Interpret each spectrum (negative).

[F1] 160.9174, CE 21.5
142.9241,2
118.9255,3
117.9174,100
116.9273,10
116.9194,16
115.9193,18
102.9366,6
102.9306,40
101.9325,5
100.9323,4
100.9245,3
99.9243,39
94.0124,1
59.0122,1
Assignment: Reads as inorganic or metal-containing ion. (p = 0.80) The spectrum may be mixed. Elutes at 9.2 min.

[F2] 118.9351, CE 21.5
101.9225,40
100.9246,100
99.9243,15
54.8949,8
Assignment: Reads as inorganic or metal-containing ion. A better scan would help confirm this. (p = 0.78) The spectrum may be mixed. Elutes at 9.2 min.

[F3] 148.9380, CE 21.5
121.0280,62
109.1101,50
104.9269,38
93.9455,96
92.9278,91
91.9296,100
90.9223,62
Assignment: Reads as inorganic or metal-containing ion. (p = 0.80) The spectrum may be mixed. Elutes at 9.2 min.

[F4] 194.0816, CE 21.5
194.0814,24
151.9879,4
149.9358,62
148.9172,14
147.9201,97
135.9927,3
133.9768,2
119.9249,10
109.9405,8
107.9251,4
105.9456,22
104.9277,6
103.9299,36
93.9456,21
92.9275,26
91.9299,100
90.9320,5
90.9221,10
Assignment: Reads as inorganic or metal-containing ion. (p = 0.80) The spectrum may be mixed. Elutes at 9.2 min.

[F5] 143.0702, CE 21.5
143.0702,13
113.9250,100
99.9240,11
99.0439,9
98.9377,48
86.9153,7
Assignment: Reads as inorganic or metal-containing ion. (p = 0.80) The spectrum may be mixed. Elutes at 9.2 min.

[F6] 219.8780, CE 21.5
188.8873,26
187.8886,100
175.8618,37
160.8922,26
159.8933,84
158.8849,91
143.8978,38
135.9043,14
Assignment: Reads as inorganic or metal-containing ion. (p = 0.80). Elutes at 9.2 min.

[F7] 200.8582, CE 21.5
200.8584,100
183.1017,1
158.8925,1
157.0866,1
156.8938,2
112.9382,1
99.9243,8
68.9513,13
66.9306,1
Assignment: Reads as inorganic or metal-containing ion. (p = 0.80). Elutes at 9.2 min.

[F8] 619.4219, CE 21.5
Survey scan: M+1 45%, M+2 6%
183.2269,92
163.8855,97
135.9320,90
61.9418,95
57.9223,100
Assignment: Tentative composition C36H59O8-. Some main peaks are unassigned, so the spectrum may be mixed. Elutes at 9.2 min.

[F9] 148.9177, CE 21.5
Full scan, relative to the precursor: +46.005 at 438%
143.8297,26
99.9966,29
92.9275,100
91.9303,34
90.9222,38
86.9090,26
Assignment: Reads as inorganic or metal-containing ion. A better scan would help confirm this. (p = 0.78). Elutes at 9.2 min.

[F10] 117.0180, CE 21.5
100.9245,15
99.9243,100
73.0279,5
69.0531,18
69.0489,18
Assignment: Reads as inorganic or metal-containing ion. A better scan would help confirm this. (p = 0.78) The spectrum may be mixed. Elutes at 9.2 min.

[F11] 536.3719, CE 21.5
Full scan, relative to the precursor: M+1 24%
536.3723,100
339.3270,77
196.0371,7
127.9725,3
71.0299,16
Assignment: Probably LPE 22:0, C27H56NO7P, as [M-H]-. (p = 0.72). Elutes at 9.2 min.
Assigned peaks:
m/z 536.3723 C27H55NO7P- (precursor)
m/z 339.3270 C22H43O2-
m/z 196.0371 C5H11NO5P-

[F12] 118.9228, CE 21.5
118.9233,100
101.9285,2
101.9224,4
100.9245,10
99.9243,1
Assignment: Reads as inorganic or metal-containing ion. (p = 0.80) The spectrum may be mixed. Elutes at 9.2 min.

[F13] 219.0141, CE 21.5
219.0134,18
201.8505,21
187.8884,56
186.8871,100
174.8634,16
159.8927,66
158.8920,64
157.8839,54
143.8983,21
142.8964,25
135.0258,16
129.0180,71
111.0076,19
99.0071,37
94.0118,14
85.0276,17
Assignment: Reads as inorganic or metal-containing ion. (p = 0.80). Elutes at 9.2 min.

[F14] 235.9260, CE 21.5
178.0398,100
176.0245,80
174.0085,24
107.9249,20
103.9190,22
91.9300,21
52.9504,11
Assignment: Reads as inorganic or metal-containing ion. A better scan would help confirm this. (p = 0.78) The spectrum may be mixed. Elutes at 9.2 min.

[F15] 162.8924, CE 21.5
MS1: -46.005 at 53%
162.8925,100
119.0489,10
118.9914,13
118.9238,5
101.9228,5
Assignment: Reads as inorganic or metal-containing ion. A better scan would help confirm this. (p = 0.78). Elutes at 9.2 min.

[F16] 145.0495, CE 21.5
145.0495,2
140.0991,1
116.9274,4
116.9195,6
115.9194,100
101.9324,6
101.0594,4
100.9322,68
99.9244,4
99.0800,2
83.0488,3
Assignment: Reads as inorganic or metal-containing ion. (p = 0.80) The spectrum may be mixed. Elutes at 9.2 min.

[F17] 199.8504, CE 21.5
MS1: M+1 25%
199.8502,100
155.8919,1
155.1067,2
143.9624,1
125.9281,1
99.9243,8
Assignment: Reads as inorganic or metal-containing ion. (p = 0.65). Elutes at 9.2 min.

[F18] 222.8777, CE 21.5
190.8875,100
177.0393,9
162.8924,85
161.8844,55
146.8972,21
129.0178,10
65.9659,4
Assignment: Reads as inorganic or metal-containing ion. (p = 0.80). Elutes at 9.2 min.

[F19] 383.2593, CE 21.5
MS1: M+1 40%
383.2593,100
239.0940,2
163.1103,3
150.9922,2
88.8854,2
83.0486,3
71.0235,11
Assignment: Tentative composition C25H35O3-. A better scan would help confirm this. Elutes at 9.2 min.

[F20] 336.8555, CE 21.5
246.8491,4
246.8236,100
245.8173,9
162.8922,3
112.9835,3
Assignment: Reads as inorganic or metal-containing ion. (p = 0.80). Elutes at 9.2 min.

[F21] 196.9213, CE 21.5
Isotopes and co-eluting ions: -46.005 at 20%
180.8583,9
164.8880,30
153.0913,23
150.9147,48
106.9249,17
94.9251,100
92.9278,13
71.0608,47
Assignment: Reads as inorganic or metal-containing ion. (p = 0.80). Elutes at 9.2 min.

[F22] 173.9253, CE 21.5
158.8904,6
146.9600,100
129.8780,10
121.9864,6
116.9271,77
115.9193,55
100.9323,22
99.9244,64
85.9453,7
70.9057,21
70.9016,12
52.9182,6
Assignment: Reads as inorganic or metal-containing ion. (p = 0.80). Elutes at 9.2 min.

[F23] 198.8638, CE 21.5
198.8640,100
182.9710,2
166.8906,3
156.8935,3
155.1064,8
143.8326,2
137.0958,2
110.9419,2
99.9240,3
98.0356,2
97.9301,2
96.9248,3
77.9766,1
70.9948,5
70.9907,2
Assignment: Reads as inorganic or metal-containing ion. (p = 0.80) The spectrum may be mixed. Elutes at 9.2 min.

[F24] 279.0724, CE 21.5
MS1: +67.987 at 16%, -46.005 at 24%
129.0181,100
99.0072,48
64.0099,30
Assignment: Tentative composition C10H15O9-. A better scan would help confirm this. Elutes at 9.3 min.

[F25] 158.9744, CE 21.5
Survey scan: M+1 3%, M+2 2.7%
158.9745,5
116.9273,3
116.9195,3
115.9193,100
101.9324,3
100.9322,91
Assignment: Reads as inorganic or metal-containing ion. (p = 0.80). Elutes at 9.3 min.

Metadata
Source: Solanum lycopersicum
Instrument: Thermo Q Exactive Plus Orbitrap
Preparation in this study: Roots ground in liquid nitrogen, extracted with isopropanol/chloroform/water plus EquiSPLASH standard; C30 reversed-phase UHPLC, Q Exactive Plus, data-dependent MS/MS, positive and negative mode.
This injection: strain: Moneymaker; treatment: hypoxia (48 h waterlogging); material: roots; method: C30 reversed phase, negative mode; extract: isopropanol/chloroform/methanol lipid extraction
Data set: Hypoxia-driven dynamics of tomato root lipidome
